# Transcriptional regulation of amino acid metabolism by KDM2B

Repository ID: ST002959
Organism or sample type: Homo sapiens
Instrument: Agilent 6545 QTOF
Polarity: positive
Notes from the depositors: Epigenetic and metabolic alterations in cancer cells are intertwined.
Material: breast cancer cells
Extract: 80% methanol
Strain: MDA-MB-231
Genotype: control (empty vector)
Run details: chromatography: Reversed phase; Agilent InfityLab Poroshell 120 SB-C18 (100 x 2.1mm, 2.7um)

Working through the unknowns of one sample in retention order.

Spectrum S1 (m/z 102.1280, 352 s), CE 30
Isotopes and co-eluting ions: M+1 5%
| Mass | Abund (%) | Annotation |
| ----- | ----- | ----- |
| 55.0552 | 1 | C4H7+ loss of C2H9N |
| 56.0502 | 1 |  |
| 57.0705 | 1 | C4H9+ loss of C2H7N |
| 58.0660 | 7 | C3H8N+ loss of C3H8 |
| 60.0452 | 2 |  |
| 72.0817 | 2 | C4H10N+ loss of C2H6 |
| 74.0972 | 15 | C4H12N+ loss of C2H4 |
| 84.0447 | 1 |  |
| 85.0289 | 3 |  |
| 87.0682 | 2 |  |
| 102.1286 | 100 | C6H16N+ precursor |
Interpretation: Tentatively Triethylamine, CCN(CC)CC (C6H15N, [M+H]+). Class: Organonitrogen compounds.
Possible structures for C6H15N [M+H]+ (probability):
- 54% Triethylamine, CCN(CC)CC
- 46% not listed

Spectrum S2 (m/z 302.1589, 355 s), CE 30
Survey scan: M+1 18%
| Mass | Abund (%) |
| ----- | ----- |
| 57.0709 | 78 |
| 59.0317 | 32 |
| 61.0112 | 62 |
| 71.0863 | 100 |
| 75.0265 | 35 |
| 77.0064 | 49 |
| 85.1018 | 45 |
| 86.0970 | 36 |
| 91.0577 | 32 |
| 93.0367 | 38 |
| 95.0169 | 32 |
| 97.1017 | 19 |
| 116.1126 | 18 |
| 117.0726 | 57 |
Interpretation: Best ion formula, uncertain: C14H24NO6+. This scan alone may not settle the call. Some main peaks are unassigned, so the spectrum may be mixed.

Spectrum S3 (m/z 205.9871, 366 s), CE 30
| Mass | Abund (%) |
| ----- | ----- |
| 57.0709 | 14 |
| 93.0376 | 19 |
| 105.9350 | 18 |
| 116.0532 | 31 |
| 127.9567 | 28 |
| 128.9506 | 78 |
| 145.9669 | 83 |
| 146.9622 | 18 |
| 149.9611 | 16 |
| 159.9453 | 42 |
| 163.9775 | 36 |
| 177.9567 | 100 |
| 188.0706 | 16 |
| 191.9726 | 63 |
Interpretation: Reads as inorganic or metal-containing ion.

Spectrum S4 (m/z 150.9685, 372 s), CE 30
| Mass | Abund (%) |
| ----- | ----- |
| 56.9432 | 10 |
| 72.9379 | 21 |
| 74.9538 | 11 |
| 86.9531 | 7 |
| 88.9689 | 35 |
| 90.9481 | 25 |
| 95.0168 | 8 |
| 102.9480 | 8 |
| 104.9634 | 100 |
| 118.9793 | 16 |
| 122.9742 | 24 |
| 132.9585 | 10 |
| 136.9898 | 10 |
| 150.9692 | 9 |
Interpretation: Reads as inorganic or metal-containing ion.

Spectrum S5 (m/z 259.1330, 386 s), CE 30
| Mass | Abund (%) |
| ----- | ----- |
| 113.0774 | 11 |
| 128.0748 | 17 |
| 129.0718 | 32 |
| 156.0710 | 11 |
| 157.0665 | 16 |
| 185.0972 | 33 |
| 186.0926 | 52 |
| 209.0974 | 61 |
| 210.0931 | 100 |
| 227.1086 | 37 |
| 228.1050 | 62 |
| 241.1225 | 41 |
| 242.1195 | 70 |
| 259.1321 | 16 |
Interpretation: Precursor loses CH4O to 227.1086. No formula scored well. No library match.

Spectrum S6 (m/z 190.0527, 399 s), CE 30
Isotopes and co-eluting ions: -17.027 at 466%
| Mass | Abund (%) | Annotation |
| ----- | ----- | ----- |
| 57.0709 | 15 | C4H9+ loss of C3H3NO3S |
| 59.0499 | 16 | C3H7O+ loss of C4H5NO2S |
| 84.0449 | 16 | C4H6NO+ loss of C3H6O2S |
| 86.0063 | 16 | C3H4NS+ loss of C4H8O3 |
| 100.1123 | 20 |  |
| 112.0219 | 12 | C5H6NS+ loss of C2H6O3 |
| 119.0163 | 19 | C4H7O2S+ loss of C3H5NO |
| 128.9509 | 28 |  |
| 130.0326 | 56 | C5H8NOS+ loss of C2H4O2 |
| 146.0272 | 14 | C5H8NO2S+ loss of C2H4O |
| 148.1129 | 14 |  |
| 162.0594 | 23 | C6H12NO2S+ loss of CO |
| 172.0429 | 30 | C7H10NO2S+ loss of H2O |
| 190.0530 | 100 | C7H12NO3S+ precursor |
Interpretation: Best ion formula, uncertain: C7H12NO3S+.

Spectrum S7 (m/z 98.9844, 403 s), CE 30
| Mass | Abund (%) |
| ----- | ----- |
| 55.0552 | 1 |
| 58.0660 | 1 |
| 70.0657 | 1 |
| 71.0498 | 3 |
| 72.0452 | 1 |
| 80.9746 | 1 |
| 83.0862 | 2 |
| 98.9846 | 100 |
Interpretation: Precursor loses H2O to 80.9746. No formula scored well. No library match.

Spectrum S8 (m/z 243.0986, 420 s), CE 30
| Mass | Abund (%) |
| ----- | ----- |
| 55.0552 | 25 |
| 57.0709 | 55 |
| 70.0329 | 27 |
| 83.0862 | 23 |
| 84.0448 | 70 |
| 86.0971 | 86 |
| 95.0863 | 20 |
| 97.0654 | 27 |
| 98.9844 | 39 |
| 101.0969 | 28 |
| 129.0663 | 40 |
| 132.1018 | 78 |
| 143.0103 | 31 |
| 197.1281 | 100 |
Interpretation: Small ions: 129.0663 C5H9N2O2+, 101.0969 C6H13O+, 97.0654 C6H9O+, 95.0863 C7H11+, 86.0971 C5H12N+, 84.0448 C4H6NO+, 83.0862 C6H11+. No formula scored well. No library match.

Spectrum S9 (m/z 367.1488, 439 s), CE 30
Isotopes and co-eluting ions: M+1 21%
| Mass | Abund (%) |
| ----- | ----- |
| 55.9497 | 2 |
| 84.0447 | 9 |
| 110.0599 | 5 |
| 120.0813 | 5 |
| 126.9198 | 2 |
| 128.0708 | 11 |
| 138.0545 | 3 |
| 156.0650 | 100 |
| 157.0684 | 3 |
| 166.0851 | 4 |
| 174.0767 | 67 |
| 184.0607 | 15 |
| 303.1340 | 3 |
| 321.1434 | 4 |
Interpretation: Ion C17H23N2O7+, likely [M+H]+ of C17H22N2O7; structure open.

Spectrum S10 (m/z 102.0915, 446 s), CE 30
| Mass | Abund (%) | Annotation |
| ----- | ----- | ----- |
| 55.0552 | 6 | C4H7+ loss of CH5NO |
| 57.0709 | 11 | C4H9+ loss of CH3NO |
| 58.0660 | 48 | C3H8N+ loss of C2H4O |
| 60.0452 | 7 | C2H6NO+ loss of C3H6 |
| 70.0557 | 6 |  |
| 72.0818 | 19 | C4H10N+ loss of CH2O |
| 74.0971 | 100 | C4H12N+ loss of CO |
| 84.9605 | 10 |  |
| 87.0682 | 13 |  |
Interpretation: Best ion formula, uncertain: C5H12NO+.

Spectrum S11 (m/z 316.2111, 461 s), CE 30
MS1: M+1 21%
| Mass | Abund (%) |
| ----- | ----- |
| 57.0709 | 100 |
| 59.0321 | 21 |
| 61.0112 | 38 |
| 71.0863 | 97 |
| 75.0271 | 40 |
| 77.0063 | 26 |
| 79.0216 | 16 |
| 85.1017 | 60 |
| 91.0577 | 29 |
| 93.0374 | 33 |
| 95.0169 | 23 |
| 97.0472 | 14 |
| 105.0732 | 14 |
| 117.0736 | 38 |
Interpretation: The ion is C16H30NO5+. This scan alone may not settle the call. Some main peaks are unassigned, so the spectrum may be mixed.

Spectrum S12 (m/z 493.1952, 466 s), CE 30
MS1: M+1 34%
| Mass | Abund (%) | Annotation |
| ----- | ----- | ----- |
| 74.0971 | 11 | C4H12N+ |
| 86.0970 | 13 | C5H12N+ |
| 132.1019 | 23 | C6H14NO2+ |
| 142.0324 | 25 | C6H8NOS+ |
| 156.0649 | 100 | C5H8N4O2+• |
| 162.0219 | 10 |  |
| 170.0273 | 22 | C7H8NO2S+ |
| 179.0494 | 22 |  |
| 184.0602 | 71 | C8H10NO4+ |
| 203.1396 | 17 | C9H19N2O3+ |
| 245.0584 | 24 |  |
| 287.0681 | 11 |  |
| 291.0674 | 21 |  |
| 334.1045 | 23 |  |
Interpretation: Best ion formula, uncertain: C19H33N4O9S+.

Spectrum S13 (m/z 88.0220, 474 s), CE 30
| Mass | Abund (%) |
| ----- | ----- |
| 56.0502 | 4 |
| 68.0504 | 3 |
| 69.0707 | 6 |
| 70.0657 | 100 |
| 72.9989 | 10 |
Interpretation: No formula scored well. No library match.

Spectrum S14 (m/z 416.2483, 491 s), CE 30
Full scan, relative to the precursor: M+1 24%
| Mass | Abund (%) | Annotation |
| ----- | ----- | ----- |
| 57.0709 | 10 | C4H9+ |
| 71.0863 | 17 | C5H11+ |
| 73.0290 | 72 | C3H5O2+ |
| 75.0271 | 5 |  |
| 85.1018 | 10 | C6H13+ |
| 86.0970 | 8 |  |
| 87.0451 | 4 | C4H7O2+ |
| 88.0763 | 8 |  |
| 89.0605 | 100 | C4H9O2+ |
| 133.0865 | 64 | C6H13O3+ |
| 149.0233 | 4 | C8H5O3+ |
| 177.1133 | 12 | C8H17O4+ |
| 334.1508 | 5 |  |
| 371.1719 | 8 |  |
Interpretation: Ion C17H38NO10+, likely [M+NH4]+ of C17H34O10; structure open. Class: Carboxylic acids and derivatives.
Possible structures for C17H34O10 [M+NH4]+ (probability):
- 21% O=COCCOCCOCCOCCOCCOCCOCCOCCO (in silico)
- 79% not listed

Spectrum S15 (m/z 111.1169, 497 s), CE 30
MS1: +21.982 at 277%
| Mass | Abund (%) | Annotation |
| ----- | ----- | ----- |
| 55.0553 | 31 | C4H7+ loss of C4H8 |
| 68.0504 | 5 |  |
| 69.0708 | 100 | C5H9+ loss of C3H6 |
| 69.9740 | 23 |  |
| 80.0136 | 6 |  |
| 83.0862 | 13 | C6H11+ loss of C2H4 |
| 93.0699 | 13 |  |
Interpretation: The ion is C8H15+. This scan alone may not settle the call.

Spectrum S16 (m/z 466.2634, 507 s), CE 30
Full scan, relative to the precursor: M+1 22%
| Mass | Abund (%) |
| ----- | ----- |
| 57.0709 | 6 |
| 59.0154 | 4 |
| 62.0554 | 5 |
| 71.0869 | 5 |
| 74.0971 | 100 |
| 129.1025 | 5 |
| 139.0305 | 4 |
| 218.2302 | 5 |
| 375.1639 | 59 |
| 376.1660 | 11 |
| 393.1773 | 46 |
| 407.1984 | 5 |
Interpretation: Small ions: 129.1025 C6H13N2O+, 74.0971 C4H12N+. No formula scored well. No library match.

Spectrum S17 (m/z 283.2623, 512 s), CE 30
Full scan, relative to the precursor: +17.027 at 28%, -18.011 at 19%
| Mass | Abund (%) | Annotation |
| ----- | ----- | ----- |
| 57.0709 | 44 | C4H9+ |
| 69.0707 | 47 | C5H9+ |
| 71.0863 | 45 | C5H11+ |
| 81.0707 | 41 | C6H9+ |
| 83.0862 | 84 | C6H11+ |
| 85.1018 | 38 | C6H13+ loss of C12H22O2 |
| 95.0863 | 76 | C7H11+ loss of C11H24O2 |
| 97.1017 | 42 | C7H13+ loss of C11H22O2 |
| 109.1014 | 61 | C8H13+ loss of C10H22O2 |
| 121.1011 | 49 | C9H13+ loss of C9H22O2 |
| 135.1176 | 40 | C10H15+ loss of C8H20O2 |
| 149.1320 | 44 | C11H17+ loss of C7H18O2 |
| 179.1062 | 52 |  |
| 283.2627 | 100 | C18H35O2+ precursor |
Interpretation: Ion C18H35O2+, likely [M+H]+ of C18H34O2; structure open.

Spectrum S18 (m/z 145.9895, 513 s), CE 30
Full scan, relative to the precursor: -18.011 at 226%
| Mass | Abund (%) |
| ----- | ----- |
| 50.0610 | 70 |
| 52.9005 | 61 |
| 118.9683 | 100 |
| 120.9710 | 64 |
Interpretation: Reads as inorganic or metal-containing ion.

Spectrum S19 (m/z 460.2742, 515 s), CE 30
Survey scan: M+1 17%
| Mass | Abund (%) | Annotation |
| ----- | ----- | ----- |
| 71.0863 | 20 | C5H11+ |
| 73.0291 | 86 | C3H5O2+ |
| 75.0265 | 19 |  |
| 85.1018 | 22 | C6H13+ |
| 89.0605 | 100 | C4H9O2+ (piece *CCOCCO) |
| 93.0376 | 11 |  |
| 117.0737 | 29 |  |
| 133.0865 | 63 | C6H13O3+ (piece *CCOCCOCCO) |
| 135.0834 | 12 |  |
| 160.0431 | 17 |  |
| 177.1133 | 13 | C8H17O4+ (piece *CCOCCOCCOCCO) |
| 301.2903 | 18 |  |
| 315.3073 | 12 |  |
| 357.3543 | 16 |  |
Interpretation: [M+NH4]+ of C19H38O11, probably O=C(O)CCOCCOCCOCCOCCOCCOCCOCCOCCO.
Possible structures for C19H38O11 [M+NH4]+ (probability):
- 71% O=C(O)CCOCCOCCOCCOCCOCCOCCOCCOCCO
- 29% not listed

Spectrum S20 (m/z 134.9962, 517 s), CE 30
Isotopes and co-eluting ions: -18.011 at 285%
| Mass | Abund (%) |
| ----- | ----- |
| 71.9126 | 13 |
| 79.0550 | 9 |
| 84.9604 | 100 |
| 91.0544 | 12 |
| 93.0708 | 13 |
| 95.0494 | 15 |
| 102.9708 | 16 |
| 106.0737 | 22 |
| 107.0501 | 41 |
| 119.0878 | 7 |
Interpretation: Precursor loses CH4O to 102.9708. No formula scored well. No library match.

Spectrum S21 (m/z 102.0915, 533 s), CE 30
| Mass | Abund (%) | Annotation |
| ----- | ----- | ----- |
| 55.0552 | 3 |  |
| 57.0709 | 8 | C4H9+ loss of CH3NO |
| 58.0660 | 40 | C3H8N+ loss of C2H4O |
| 71.0499 | 8 | C4H7O+ loss of CH5N |
| 72.0817 | 15 | C4H10N+ loss of CH2O |
| 74.0971 | 100 | C4H12N+ loss of CO |
| 84.9605 | 4 |  |
| 87.0682 | 9 |  |
Interpretation: Best ion formula, uncertain: C5H12NO+.

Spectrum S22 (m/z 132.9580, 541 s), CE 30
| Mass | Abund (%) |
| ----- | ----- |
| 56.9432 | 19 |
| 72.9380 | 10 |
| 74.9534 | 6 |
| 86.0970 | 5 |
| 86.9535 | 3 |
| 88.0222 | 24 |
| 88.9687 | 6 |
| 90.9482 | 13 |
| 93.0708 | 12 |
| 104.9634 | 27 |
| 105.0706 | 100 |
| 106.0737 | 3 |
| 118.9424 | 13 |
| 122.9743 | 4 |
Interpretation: No formula scored well. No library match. The spectrum may be mixed.

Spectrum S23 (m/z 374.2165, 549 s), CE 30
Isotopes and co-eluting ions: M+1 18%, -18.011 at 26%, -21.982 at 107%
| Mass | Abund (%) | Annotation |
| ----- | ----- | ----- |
| 57.0710 | 38 | C4H9+ |
| 58.0660 | 17 | C3H8N+ |
| 70.0657 | 12 | C4H8N+ |
| 71.0863 | 39 | C5H11+ |
| 72.0893 | 15 |  |
| 85.1018 | 20 | C6H13+ |
| 88.0763 | 20 | C4H10NO+ |
| 98.9846 | 12 |  |
| 116.0711 | 100 | C5H10NO2+ |
| 117.0738 | 16 |  |
| 119.0705 | 21 | C5H11O3+ |
| 120.0813 | 19 | C8H10N+ |
| 169.0850 | 19 |  |
| 231.1113 | 19 |  |
Interpretation: Best ion formula, uncertain: C18H32NO7+.

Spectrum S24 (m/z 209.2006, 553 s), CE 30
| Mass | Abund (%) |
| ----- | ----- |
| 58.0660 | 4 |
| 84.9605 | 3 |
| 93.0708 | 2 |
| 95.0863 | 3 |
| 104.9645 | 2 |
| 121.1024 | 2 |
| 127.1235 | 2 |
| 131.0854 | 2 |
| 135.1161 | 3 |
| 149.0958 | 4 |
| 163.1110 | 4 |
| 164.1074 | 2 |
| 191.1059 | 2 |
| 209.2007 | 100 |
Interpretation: Best ion formula, uncertain: C13H25N2+.

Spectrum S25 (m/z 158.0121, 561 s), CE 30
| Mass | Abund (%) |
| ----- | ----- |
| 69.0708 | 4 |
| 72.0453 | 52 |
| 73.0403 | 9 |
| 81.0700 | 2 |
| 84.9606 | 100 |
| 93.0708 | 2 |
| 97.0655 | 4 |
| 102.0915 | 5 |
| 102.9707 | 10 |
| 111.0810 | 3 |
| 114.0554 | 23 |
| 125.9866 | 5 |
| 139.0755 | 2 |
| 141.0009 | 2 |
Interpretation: No formula scored well. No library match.

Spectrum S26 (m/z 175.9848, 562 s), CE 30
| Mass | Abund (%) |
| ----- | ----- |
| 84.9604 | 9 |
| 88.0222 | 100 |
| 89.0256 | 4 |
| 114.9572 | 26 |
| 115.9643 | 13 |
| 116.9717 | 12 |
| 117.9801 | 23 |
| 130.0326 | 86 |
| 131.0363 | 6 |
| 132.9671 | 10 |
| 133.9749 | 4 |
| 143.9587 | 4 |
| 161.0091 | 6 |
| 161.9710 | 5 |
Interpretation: Reads as inorganic or metal-containing ion. This scan alone may not settle the call.

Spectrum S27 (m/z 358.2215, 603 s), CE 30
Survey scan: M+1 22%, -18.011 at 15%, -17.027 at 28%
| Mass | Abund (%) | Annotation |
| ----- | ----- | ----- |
| 57.0708 | 70 | C4H9+ |
| 58.0660 | 21 | C3H8N+ |
| 61.0112 | 26 |  |
| 71.0863 | 100 | C5H11+ |
| 75.0271 | 48 |  |
| 77.0064 | 20 |  |
| 85.1017 | 57 | C6H13+ |
| 87.0451 | 34 | C4H7O2+ |
| 91.0577 | 23 |  |
| 93.0367 | 32 |  |
| 117.0737 | 55 |  |
| 169.0871 | 19 | C9H13O3+ loss of C9H19NO3 |
| 179.1085 | 20 |  |
| 277.1822 | 19 |  |
Interpretation: Best ion formula, uncertain: C18H32NO6+.

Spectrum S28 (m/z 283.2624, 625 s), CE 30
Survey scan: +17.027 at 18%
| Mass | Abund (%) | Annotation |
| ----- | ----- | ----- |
| 57.0709 | 40 | C4H9+ |
| 67.0552 | 32 | C5H7+ |
| 69.0707 | 41 | C5H9+ |
| 71.0863 | 40 | C5H11+ |
| 81.0707 | 48 | C6H9+ |
| 83.0862 | 37 | C6H11+ |
| 89.0605 | 44 |  |
| 95.0860 | 100 | C7H11+ loss of C11H24O2 |
| 97.0655 | 36 | C6H9O+ loss of C12H26O |
| 107.0860 | 33 | C8H11+ loss of C10H24O2 |
| 109.1014 | 59 | C8H13+ loss of C10H22O2 |
| 121.1011 | 37 | C9H13+ loss of C9H22O2 |
| 135.1176 | 31 | C10H15+ loss of C8H20O2 |
| 283.2636 | 52 | C18H35O2+ precursor |
Interpretation: Ion C18H35O2+, likely [M+H]+ of C18H34O2; structure open.

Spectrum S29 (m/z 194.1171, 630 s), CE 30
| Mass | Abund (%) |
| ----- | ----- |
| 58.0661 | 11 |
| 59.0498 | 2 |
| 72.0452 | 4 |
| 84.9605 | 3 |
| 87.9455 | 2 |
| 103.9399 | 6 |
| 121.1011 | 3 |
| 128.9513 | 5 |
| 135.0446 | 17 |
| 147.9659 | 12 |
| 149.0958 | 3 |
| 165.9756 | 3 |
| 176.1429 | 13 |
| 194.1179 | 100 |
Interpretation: Ion C11H16NO2+, likely [M+H]+ of C11H15NO2; structure open.
